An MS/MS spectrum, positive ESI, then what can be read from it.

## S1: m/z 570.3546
184.043 18
371.222 11 C19H34NO4P+•
510.262 13
511.277 7
552.322 100 C30H49O7P+•
553.401 25
Annotation: Probably LPC 22:5, C30H52NO7P, as [M+H]+. This scan alone may not settle the call. Confidence 0.85. RT = 7.4 min

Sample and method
Species: Homo sapiens
Acquired on: LTQ Velos ETD
Sample: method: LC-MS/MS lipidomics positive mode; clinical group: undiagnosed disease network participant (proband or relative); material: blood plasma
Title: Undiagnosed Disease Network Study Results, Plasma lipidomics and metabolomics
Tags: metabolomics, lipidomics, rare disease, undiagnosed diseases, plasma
